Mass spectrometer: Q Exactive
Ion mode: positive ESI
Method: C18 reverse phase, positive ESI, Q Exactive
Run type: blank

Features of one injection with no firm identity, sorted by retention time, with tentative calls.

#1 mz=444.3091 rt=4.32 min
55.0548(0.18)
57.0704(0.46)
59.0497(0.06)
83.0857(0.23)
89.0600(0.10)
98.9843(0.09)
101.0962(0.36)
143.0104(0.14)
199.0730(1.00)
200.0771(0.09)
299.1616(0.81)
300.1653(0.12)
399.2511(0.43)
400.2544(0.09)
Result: C20H47NO7P+; most likely C20H43O7P as [M+NH4]+. No structure assigned.
Peak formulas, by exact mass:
m/z 399.2511 C18H40O7P+ loss of C2H7N
m/z 299.1616 C12H28O6P+
m/z 199.0730 C6H16O5P+
m/z 143.0104 C2H8O5P+
m/z 101.0962 C6H13O+
m/z 98.9843 H4O4P+
m/z 89.0600 C4H9O2+
m/z 83.0857 C6H11+
m/z 59.0497 C3H7O+
m/z 57.0704 C4H9+
m/z 55.0548 C4H7+

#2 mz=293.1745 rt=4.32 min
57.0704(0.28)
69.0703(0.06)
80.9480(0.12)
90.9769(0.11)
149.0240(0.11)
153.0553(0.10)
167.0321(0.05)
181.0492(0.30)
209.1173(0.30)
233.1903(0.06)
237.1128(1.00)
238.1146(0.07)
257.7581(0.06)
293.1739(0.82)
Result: C17H25O4+; most likely C17H24O4 as [M+H]+. No structure assigned. This scan alone may not settle the call.
Peak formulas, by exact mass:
m/z 293.1739 C17H25O4+ precursor
m/z 237.1128 C13H17O4+ loss of C4H8
m/z 209.1173 C12H17O3+ loss of C5H8O
m/z 181.0492 C9H9O4+
m/z 153.0553 C8H9O3+
m/z 149.0240 C8H5O3+
m/z 69.0703 C5H9+
m/z 57.0704 C4H9+

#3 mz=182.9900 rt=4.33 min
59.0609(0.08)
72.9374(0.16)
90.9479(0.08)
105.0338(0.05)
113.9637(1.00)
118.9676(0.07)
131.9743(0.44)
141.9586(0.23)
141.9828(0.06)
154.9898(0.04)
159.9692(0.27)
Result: Likely inorganic or metal-containing ion.

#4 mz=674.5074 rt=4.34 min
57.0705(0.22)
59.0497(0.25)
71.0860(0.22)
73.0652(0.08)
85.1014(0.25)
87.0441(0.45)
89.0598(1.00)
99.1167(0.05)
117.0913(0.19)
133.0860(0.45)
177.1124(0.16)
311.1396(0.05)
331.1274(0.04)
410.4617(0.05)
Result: Tentatively CCCCCCCCCCCOCCOCCOCCOCCOCCOCCOCCOCCOCCOCCOCCO or a related isomer (C33H68O12, [M+NH4]+). Class: Organooxygen compounds.
Ranked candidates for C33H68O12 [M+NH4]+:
CCCCCCCCCCCOCCOCCOCCOCCOCCOCCOCCOCCOCCOCCOCCO: 65%
not listed: 35%
Peak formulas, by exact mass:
m/z 177.1124 C8H17O4+
m/z 133.0860 C6H13O3+
m/z 117.0913 C6H13O2+
m/z 99.1167 C7H15+
m/z 89.0598 C4H9O2+
m/z 87.0441 C4H7O2+
m/z 85.1014 C6H13+
m/z 73.0652 C4H9O+
m/z 71.0860 C5H11+
m/z 59.0497 C3H7O+
m/z 57.0705 C4H9+

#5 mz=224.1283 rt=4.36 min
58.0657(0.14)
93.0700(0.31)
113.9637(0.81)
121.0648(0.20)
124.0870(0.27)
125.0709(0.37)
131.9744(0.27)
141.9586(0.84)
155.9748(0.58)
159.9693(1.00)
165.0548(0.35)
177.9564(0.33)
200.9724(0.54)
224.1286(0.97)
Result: Best ion formula, uncertain: C12H18NO3+. This scan alone may not settle the call. Some main peaks are unassigned, so the spectrum may be mixed.

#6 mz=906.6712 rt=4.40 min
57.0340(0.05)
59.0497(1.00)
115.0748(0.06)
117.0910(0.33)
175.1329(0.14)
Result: Likely CC(O)COC(C)COC(C)COC(C)COC(C)COC(C)COC(C)COC(C)COC(C)COC(C)COC(C)COC(C)COC(C)COC(C)COC(C)CO (C45H92O16, [M+NH4]+). Class: Organooxygen compounds.
Ranked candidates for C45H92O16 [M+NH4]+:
CC(O)COC(C)COC(C)COC(C)COC(C)COC(C)COC(C)COC(C)COC(C)COC(C)COC(C)COC(C)COC(C)COC(C)COC(C)CO: 78%
not listed: 22%
Peak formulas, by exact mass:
m/z 175.1329 C9H19O3+
m/z 117.0910 C6H13O2+
m/z 115.0748 C6H11O2+
m/z 59.0497 C3H7O+
m/z 57.0340 C3H5O+

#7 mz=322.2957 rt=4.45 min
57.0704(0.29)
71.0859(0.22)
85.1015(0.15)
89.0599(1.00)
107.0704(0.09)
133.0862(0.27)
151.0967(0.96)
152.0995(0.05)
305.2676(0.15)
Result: Likely 2-[2-(2-undecoxyethoxy)ethoxy]ethanol, CCCCCCCCCCCOCCOCCOCCO or a close isomer (C17H36O4, [M+NH4]+). Class: Organooxygen compounds.
Ranked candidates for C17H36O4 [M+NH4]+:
2-[2-(2-undecoxyethoxy)ethoxy]ethanol, CCCCCCCCCCCOCCOCCOCCO: 72%
not listed: 28%
Peak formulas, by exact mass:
m/z 305.2676 C17H37O4+ loss of NH3
m/z 151.0967 C6H15O4+
m/z 107.0704 C4H11O3+
m/z 85.1015 C6H13+
m/z 71.0859 C5H11+
m/z 57.0704 C4H9+

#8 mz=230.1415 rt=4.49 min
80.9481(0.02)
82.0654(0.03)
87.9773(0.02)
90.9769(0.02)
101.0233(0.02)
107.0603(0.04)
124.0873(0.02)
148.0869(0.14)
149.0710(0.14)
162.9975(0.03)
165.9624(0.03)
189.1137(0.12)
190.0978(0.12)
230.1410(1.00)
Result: Best ion formula, uncertain: C12H16N5+.

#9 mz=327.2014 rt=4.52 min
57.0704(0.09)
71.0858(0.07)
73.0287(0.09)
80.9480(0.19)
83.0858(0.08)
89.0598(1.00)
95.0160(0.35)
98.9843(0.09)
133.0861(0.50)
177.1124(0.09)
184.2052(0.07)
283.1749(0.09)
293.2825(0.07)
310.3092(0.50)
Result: Tentatively heptaethylene glycol, OCCOCCOCCOCCOCCOCCOCCO or a related isomer (C14H30O8, [M+H]+).
Ranked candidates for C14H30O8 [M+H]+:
heptaethylene glycol, OCCOCCOCCOCCOCCOCCOCCO: 49%
not listed: 51%
Peak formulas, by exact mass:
m/z 283.1749 C12H27O7+ loss of C2H4O
m/z 177.1124 C8H17O4+
m/z 133.0861 C6H13O3+
m/z 89.0598 C4H9O2+
m/z 83.0858 C6H11+
m/z 73.0287 C3H5O2+
m/z 71.0858 C5H11+
m/z 57.0704 C4H9+

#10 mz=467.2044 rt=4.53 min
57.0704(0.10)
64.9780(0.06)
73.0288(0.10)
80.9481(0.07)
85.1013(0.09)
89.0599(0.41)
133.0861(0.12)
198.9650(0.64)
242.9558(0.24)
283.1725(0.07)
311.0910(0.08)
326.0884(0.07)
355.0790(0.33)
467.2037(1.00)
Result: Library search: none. No formula scored well. Small ions: 89.0599 C4H9O2+, 85.1013 C6H13+, 73.0288 C3H5O2+, 57.0704 C4H9+. Commonly read as 89.0599 (polyethylene glycol unit), though other structures fit.

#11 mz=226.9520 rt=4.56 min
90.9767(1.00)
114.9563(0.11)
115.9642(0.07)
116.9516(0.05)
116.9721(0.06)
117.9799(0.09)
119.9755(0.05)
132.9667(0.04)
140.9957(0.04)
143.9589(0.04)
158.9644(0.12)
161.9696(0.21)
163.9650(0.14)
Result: Likely inorganic or metal-containing ion.

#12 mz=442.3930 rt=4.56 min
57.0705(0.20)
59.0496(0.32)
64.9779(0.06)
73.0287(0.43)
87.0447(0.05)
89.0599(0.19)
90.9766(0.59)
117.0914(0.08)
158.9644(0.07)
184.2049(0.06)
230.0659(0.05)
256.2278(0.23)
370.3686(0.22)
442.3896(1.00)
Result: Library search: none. No formula scored well. Small ions: 117.0914 C6H13O2+, 89.0599 C4H9O2+, 87.0447 C4H7O2+, 73.0287 C3H5O2+, 59.0496 C3H7O+, 57.0705 C4H9+. Commonly read as 89.0599 (polyethylene glycol unit), though other structures fit.

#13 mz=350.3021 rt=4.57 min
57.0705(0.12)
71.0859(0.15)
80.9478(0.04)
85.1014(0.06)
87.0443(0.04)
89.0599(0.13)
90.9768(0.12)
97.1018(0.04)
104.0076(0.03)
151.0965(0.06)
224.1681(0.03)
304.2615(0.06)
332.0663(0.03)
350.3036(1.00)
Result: Best ion formula, uncertain: C20H41NNaO2+.
Ranked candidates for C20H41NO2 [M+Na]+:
NAE 18:0, CCCCCCCCCCCCCCCCCC(=O)NCCO: 18%
not listed: 82%
Peak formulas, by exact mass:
m/z 350.3036 C20H41NNaO2+ precursor
m/z 304.2615 C18H35NNaO+ loss of C2H6O
m/z 97.1018 C7H13+
m/z 87.0443 C4H7O2+
m/z 85.1014 C6H13+
m/z 71.0859 C5H11+
m/z 57.0705 C4H9+

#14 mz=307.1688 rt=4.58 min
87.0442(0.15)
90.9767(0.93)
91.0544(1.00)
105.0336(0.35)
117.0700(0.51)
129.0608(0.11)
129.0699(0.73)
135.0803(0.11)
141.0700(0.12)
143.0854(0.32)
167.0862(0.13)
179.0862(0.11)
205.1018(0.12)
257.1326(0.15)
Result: C21H23O2+; most likely C21H22O2 as [M+H]+. No structure assigned.
Peak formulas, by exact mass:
m/z 257.1326 C20H17+ loss of CH6O2
m/z 205.1018 C16H13+
m/z 179.0862 C14H11+
m/z 167.0862 C13H11+
m/z 143.0854 C11H11+
m/z 141.0700 C11H9+
m/z 135.0803 C9H11O+
m/z 129.0699 C10H9+
m/z 117.0700 C9H9+
m/z 105.0336 C7H5O+
m/z 91.0544 C7H7+
m/z 87.0442 C4H7O2+

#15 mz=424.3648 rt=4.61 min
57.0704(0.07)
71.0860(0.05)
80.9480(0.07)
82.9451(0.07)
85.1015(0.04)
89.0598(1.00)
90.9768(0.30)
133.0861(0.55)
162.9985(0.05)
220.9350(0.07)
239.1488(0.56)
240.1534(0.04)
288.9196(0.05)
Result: Likely Laureth-5, CCCCCCCCCCCCOCCOCCOCCOCCOCCO or a close isomer (C22H46O6, [M+NH4]+). Class: Organooxygen compounds.
Ranked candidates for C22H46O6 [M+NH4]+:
Laureth-5, CCCCCCCCCCCCOCCOCCOCCOCCOCCO: 47%
CCCCCCCCCCC(C)OCCOCCOCCOCCOCCO: 17%
CCCCCCCCCC(CC)OCCOCCOCCOCCOCCO: 9%
CCCCCCCC(CCCC)OCCOCCOCCOCCOCCO: 4%
not listed: 23%
Peak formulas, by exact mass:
m/z 239.1488 C10H23O6+
m/z 85.1015 C6H13+
m/z 71.0860 C5H11+
m/z 57.0704 C4H9+

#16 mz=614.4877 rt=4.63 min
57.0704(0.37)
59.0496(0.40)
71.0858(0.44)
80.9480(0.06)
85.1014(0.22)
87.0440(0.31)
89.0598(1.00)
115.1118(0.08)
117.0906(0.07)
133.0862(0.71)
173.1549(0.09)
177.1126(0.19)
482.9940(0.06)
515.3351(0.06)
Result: Tentatively CCCCCCCCCCCCCOCCOCCOCCOCCOCCOCCOCCOCCOCCO or a related isomer (C31H64O10, [M+NH4]+). Class: Organooxygen compounds.
Ranked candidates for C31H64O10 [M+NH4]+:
CCCCCCCCCCCCCOCCOCCOCCOCCOCCOCCOCCOCCOCCO: 9%
CCCCCCCCCCOCC(C)OCC(C)OCC(C)OCCOCCOCCOCCOCCOCCO: 7%
CCCCCCCOCC(C)OCC(C)OCC(C)OCC(C)OCC(C)OCC(C)OCCOCCOCCO (in silico): 5%
not listed: 79%
Peak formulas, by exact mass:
m/z 177.1126 C8H17O4+
m/z 133.0862 C6H13O3+
m/z 117.0906 C6H13O2+
m/z 115.1118 C7H15O+
m/z 89.0598 C4H9O2+
m/z 87.0440 C4H7O2+
m/z 85.1014 C6H13+
m/z 71.0858 C5H11+
m/z 59.0496 C3H7O+
m/z 57.0704 C4H9+

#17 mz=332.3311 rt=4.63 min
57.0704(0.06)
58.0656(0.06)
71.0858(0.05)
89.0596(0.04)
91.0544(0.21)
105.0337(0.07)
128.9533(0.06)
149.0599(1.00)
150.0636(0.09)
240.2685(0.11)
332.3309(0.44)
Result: Ion formula C23H42N+; adduct and structure open. Some main peaks are unassigned, so the spectrum may be mixed.

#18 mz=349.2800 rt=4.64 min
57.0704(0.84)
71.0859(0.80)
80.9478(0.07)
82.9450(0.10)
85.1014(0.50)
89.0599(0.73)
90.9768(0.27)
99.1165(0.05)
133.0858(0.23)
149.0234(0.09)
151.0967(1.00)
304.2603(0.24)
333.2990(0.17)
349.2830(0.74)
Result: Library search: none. No formula scored well. Small ions: 99.1165 C7H15+, 89.0599 C4H9O2+, 85.1014 C6H13+, 71.0859 C5H11+, 57.0704 C4H9+. Commonly read as 89.0599 (polyethylene glycol unit), though other structures fit.

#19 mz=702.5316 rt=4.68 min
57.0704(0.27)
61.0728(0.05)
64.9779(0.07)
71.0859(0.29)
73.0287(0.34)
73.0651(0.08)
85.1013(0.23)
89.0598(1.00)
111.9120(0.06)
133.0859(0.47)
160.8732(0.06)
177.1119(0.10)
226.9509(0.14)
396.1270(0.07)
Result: Best ion formula, uncertain: C35H76NO12+. This scan alone may not settle the call.
Ranked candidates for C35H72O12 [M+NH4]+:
CCCCCCCCCCCCCOCCOCCOCCOCCOCCOCCOCCOCCOCCOCCOCCO: 26%
not listed: 74%
Peak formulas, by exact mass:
m/z 177.1119 C8H17O4+
m/z 133.0859 C6H13O3+
m/z 89.0598 C4H9O2+
m/z 85.1013 C6H13+
m/z 73.0651 C4H9O+
m/z 73.0287 C3H5O2+
m/z 71.0859 C5H11+
m/z 57.0704 C4H9+

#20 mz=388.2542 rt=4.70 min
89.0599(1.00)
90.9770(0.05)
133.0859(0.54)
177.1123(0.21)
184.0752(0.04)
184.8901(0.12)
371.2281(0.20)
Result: Likely Octaethylene glycol, OCCOCCOCCOCCOCCOCCOCCOCCO (C16H34O9, [M+NH4]+). Class: Organooxygen compounds.
Ranked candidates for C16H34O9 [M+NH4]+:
Octaethylene glycol, OCCOCCOCCOCCOCCOCCOCCOCCO: 90%
not listed: 10%
Peak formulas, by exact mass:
m/z 371.2281 C16H35O9+ loss of NH3
m/z 177.1123 C8H17O4+
m/z 133.0859 C6H13O3+
m/z 89.0599 C4H9O2+

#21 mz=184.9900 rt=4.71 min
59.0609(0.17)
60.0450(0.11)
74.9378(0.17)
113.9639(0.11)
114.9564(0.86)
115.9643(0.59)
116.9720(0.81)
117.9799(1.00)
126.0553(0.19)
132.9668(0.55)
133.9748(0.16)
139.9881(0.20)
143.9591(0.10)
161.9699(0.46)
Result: Likely inorganic or metal-containing ion.

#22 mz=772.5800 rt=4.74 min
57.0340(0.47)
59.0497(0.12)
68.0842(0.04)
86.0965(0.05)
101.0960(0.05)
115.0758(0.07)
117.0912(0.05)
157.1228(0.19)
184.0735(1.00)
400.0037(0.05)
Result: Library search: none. No formula scored well. Small ions: 157.1228 C9H17O2+, 115.0758 C6H11O2+, 86.0965 C5H12N+, 59.0497 C3H7O+, 57.0340 C3H5O+.

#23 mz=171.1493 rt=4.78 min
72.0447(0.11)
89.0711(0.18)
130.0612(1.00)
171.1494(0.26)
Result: C9H19N2O+; most likely C9H18N2O as [M+H]+. No structure assigned. Some main peaks are unassigned, so the spectrum may be mixed.

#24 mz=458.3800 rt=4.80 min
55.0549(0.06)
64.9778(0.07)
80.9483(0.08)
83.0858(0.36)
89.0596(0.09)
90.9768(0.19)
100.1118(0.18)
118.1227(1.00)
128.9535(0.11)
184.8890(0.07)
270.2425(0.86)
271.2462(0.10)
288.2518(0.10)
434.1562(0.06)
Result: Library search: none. No formula scored well. Small ions: 118.1227 C6H16NO+, 100.1118 C6H14N+, 89.0596 C4H9O2+, 83.0858 C6H11+, 55.0549 C4H7+.

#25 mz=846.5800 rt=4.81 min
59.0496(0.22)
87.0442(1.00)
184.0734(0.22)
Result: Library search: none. No formula scored well. Small ions: 87.0442 C4H7O2+, 59.0496 C3H7O+.

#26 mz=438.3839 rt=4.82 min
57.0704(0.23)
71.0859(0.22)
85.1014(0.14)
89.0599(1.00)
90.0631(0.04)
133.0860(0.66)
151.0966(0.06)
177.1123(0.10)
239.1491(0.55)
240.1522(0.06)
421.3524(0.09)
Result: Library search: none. No formula scored well. Small ions: 89.0599 C4H9O2+, 85.1014 C6H13+, 71.0859 C5H11+, 57.0704 C4H9+. Commonly read as 89.0599 (polyethylene glycol unit), though other structures fit.

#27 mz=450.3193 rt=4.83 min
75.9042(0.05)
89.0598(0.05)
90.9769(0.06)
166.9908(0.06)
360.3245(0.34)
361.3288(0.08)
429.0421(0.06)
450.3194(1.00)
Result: C24H45NNaO5+; most likely C24H45NO5 as [M+Na]+. No structure assigned. This scan alone may not settle the call.

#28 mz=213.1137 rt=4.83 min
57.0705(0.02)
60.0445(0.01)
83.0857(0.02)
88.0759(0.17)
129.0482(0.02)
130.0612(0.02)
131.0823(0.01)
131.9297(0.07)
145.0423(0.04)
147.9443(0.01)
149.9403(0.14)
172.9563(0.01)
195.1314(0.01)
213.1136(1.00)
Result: Likely inorganic or metal-containing ion. This scan alone may not settle the call.

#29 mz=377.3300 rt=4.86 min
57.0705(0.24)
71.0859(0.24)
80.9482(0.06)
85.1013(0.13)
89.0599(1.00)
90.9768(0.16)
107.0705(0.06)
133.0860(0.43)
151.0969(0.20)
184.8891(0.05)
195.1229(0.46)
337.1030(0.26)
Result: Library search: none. No formula scored well. Small ions: 107.0705 C4H11O3+, 89.0599 C4H9O2+, 85.1013 C6H13+, 71.0859 C5H11+, 57.0705 C4H9+. Commonly read as 89.0599 (polyethylene glycol unit), though other structures fit.
